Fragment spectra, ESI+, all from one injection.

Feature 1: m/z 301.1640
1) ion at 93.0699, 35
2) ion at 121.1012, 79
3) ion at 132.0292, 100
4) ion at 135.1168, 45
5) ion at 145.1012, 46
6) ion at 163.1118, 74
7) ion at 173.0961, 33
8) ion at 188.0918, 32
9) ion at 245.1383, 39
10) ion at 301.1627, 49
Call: Ion formula C15H25O6+; adduct and structure open. RT 2.2 min.
Annotated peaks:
- m/z 301.1627 precursor
- m/z 245.1383 C12H21O5+ loss of C3H4O
- m/z 173.0961 C12H13O+
- m/z 163.1118 C11H15O+
- m/z 145.1012 C11H13+
- m/z 135.1168 C10H15+
- m/z 121.1012 C9H13+
- m/z 93.0699 C7H9+

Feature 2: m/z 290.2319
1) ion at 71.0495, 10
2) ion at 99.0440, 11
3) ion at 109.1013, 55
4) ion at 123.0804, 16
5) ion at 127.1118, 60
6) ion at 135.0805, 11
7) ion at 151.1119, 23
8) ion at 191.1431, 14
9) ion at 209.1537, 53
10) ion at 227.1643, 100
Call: Likely formula C15H28O4 ([M+NH4]+, ion C15H32NO4+). RT 2.2 min.
Annotated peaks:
- m/z 227.1643 C13H23O3+ loss of C2H9NO
- m/z 209.1537 C13H21O2+ loss of C2H11NO2
- m/z 191.1431 C13H19O+ loss of C2H13NO3
- m/z 151.1119 C10H15O+
- m/z 135.0805 C9H11O+
- m/z 127.1118 C8H15O+
- m/z 123.0804 C8H11O+
- m/z 109.1013 C8H13+
- m/z 99.0440 C5H7O2+
- m/z 71.0495 C4H7O+

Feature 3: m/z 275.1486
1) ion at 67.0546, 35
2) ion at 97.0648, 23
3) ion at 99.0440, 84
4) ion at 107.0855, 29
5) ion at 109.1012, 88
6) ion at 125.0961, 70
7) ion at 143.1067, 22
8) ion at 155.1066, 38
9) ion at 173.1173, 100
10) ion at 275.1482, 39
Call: Likely formula C13H22O6 ([M+H]+, ion C13H23O6+). RT 2.1 min.
Annotated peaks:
- m/z 275.1482 precursor
- m/z 173.1173 C9H17O3+
- m/z 155.1066 C9H15O2+
- m/z 143.1067 C8H15O2+
- m/z 125.0961 C8H13O+
- m/z 109.1012 C8H13+
- m/z 107.0855 C8H11+
- m/z 99.0440 C5H7O2+
- m/z 97.0648 C6H9O+
- m/z 67.0546 C5H7+

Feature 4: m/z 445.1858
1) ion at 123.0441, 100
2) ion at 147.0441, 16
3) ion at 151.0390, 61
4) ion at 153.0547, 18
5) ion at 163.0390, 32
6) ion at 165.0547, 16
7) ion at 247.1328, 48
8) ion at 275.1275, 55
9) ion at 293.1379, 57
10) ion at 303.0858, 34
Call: Likely formula C24H28O8 ([M+H]+, ion C24H29O8+). RT 2.1 min.
Annotated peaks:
- m/z 303.0858 C16H15O6+
- m/z 293.1379 C16H21O5+
- m/z 275.1275 C16H19O4+
- m/z 247.1328 C15H19O3+
- m/z 165.0547 C9H9O3+
- m/z 163.0390 C9H7O3+
- m/z 153.0547 C8H9O3+
- m/z 151.0390 C8H7O3+
- m/z 147.0441 C9H7O2+
- m/z 123.0441 C7H7O2+

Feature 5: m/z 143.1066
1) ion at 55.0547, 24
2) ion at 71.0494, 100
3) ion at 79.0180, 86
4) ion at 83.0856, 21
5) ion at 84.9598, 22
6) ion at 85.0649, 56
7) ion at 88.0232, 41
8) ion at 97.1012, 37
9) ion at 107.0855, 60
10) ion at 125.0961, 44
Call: Likely formula C8H14O2 ([M+H]+, ion C8H15O2+). RT 2.1 min.
Annotated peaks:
- m/z 125.0961 C8H13O+ loss of H2O
- m/z 107.0855 C8H11+ loss of 2 H2O
- m/z 97.1012 C7H13+ loss of CH2O2
- m/z 85.0649 C5H9O+ loss of C3H6O
- m/z 83.0856 C6H11+ loss of C2H4O2
- m/z 71.0494 C4H7O+ loss of C4H8O
- m/z 55.0547 C4H7+ loss of C4H8O2

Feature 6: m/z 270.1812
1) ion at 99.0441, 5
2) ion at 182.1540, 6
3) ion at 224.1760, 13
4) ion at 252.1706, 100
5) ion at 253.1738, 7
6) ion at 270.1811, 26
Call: Likely formula C13H23N3O3 ([M+H]+, ion C13H24N3O3+). RT 2.1 min.
Annotated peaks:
- m/z 270.1811 precursor
- m/z 252.1706 C13H22N3O2+ loss of H2O
- m/z 224.1760 C12H22N3O+ loss of CH2O2
- m/z 182.1540 C11H20NO+ loss of C2H4N2O2
- m/z 99.0441 C5H7O2+

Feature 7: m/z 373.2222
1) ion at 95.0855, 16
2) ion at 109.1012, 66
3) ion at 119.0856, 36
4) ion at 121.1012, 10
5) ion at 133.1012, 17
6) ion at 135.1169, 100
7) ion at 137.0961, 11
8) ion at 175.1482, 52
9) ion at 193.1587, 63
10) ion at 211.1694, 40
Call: Likely formula C19H32O7 ([M+H]+, ion C19H33O7+). Likely class: Fatty Acyls. RT 2.2 min.
Possible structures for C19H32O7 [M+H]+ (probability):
- CC1=CC(=O)CC(C)(C)C1CCC(C)OC1OC(CO)C(O)C(O)C1O: 12%
- not listed: 88%
Annotated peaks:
- m/z 211.1694 C13H23O2+
- m/z 193.1587 C13H21O+
- m/z 175.1482 C13H19+
- m/z 137.0961 C9H13O+
- m/z 135.1169 C10H15+
- m/z 133.1012 C10H13+
- m/z 121.1012 C9H13+
- m/z 119.0856 C9H11+
- m/z 109.1012 C8H13+
- m/z 95.0855 C7H11+

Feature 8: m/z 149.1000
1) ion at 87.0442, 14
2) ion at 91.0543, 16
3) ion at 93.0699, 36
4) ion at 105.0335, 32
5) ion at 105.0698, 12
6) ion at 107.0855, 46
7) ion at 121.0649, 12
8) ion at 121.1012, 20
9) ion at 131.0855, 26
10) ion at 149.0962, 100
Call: No confident formula. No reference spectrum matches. RT 2.1 min.

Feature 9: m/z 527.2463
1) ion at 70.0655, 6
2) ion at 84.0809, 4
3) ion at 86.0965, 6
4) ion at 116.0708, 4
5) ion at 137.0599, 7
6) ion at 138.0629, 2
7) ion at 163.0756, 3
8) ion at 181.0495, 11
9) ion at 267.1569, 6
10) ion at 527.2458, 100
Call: Best ion formula, uncertain: C25H36N4NaO7+. Another ion of the same compound would help confirm this. RT 2.2 min.
Annotated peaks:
- m/z 527.2458 precursor
- m/z 163.0756 C10H11O2+
- m/z 137.0599 C8H9O2+
- m/z 116.0708 C5H10NO2+
- m/z 86.0965 C5H12N+
- m/z 84.0809 C5H10N+
- m/z 70.0655 C4H8N+

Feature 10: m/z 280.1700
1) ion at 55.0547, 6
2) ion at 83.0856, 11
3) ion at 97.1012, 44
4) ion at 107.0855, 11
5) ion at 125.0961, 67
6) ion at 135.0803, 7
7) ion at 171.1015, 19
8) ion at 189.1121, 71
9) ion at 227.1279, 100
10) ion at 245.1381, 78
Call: By mass alone: 107.0855 C8H11+, 97.1012 C7H13+, 83.0856 C6H11+, 55.0547 C4H7+. No confident formula. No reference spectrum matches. RT 2.2 min.

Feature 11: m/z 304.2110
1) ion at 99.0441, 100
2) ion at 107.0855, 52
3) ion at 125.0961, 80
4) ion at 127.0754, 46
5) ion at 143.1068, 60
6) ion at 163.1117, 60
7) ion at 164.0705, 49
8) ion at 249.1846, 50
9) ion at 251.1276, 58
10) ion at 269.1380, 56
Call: Tentatively the lipid CAR 8:0;O (C15H29NO5, [M+H]+). A better scan would help confirm this. RT 2.1 min.
Annotated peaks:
- m/z 164.0705 C9H10NO2+
- m/z 163.1117 C11H15O+
- m/z 143.1068 C8H15O2+
- m/z 127.0754 C7H11O2+
- m/z 125.0961 C8H13O+
- m/z 107.0855 C8H11+
- m/z 99.0441 C5H7O2+

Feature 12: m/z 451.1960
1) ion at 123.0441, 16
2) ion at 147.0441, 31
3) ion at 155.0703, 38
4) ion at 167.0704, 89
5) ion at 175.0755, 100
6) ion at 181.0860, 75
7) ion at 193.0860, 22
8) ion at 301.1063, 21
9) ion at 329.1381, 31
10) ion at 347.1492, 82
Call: No confident formula. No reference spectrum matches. RT 2.1 min.

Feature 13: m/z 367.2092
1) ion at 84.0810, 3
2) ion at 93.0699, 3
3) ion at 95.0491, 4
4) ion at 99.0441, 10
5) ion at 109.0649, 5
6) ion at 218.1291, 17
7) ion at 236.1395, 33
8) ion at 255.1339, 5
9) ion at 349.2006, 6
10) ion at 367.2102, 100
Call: Tentatively delta14-9-PhytoF, CCC(O)C=CC(O)C1CC(O)C(CCCCCCCC(=O)O)O1 or a related isomer (C18H32O6, [M+Na]+). RT 2.3 min.
Possible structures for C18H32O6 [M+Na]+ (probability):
- delta14-9-PhytoF, CCC(O)C=CC(O)C1CC(O)C(CCCCCCCC(=O)O)O1: 13%
- delta10-13-PhytoF, CCC1OC(C(O)C=CC(O)CCCCCCCC(=O)O)CC1O: 6%
- delta14-10-PhytoF, CCC(O)C=CC1OC(C(O)CCCCCCCC(=O)O)CC1O: 6%
- FA 18:2+4O, CCC(O)C1CC(O)C(C=CC(O)CCCCCCCC(=O)O)O1: 6%
- CCC(O)C1CC(O)C(CC=CCC(O)CCCCCC(=O)O)O1: 5%
- not listed: 64%
Annotated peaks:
- m/z 367.2102 precursor
- m/z 349.2006 C18H30NaO5+ loss of H2O
- m/z 109.0649 C7H9O+
- m/z 99.0441 C5H7O2+
- m/z 95.0491 C6H7O+
- m/z 93.0699 C7H9+

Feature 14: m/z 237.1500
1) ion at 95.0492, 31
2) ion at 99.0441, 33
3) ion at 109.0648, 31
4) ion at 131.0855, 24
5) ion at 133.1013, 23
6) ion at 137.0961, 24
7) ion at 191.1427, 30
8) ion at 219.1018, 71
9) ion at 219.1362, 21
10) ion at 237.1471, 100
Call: Ion formula C14H21O3+; adduct and structure open. RT 2.1 min.
Annotated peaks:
- m/z 237.1471 precursor
- m/z 191.1427 C13H19O+ loss of CH2O2
- m/z 137.0961 C9H13O+
- m/z 133.1013 C10H13+
- m/z 131.0855 C10H11+
- m/z 109.0648 C7H9O+
- m/z 99.0441 C5H7O2+
- m/z 95.0492 C6H7O+

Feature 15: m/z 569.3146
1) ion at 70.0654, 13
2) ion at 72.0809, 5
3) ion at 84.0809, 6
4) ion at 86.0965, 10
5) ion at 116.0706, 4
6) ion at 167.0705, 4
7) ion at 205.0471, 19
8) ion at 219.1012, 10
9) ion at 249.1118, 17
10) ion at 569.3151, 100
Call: Likely formula C27H44N4O9 ([M+H]+, ion C27H45N4O9+). A better scan would help confirm this. RT 2.1 min.
Annotated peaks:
- m/z 569.3151 precursor
- m/z 249.1118 C14H17O4+
- m/z 219.1012 C13H15O3+
- m/z 205.0471 C9H7N3O3+•
- m/z 167.0705 C9H11O3+
- m/z 116.0706 C5H10NO2+
- m/z 86.0965 C5H12N+
- m/z 84.0809 C5H10N+
- m/z 72.0809 C4H10N+
- m/z 70.0654 C4H8N+

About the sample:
Source given for the study: environmental samples
MS platform: Q Exactive
Preparation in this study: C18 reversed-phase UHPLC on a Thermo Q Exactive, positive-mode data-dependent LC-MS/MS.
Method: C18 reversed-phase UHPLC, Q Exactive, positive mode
Study: EMP 500 Metabolomics
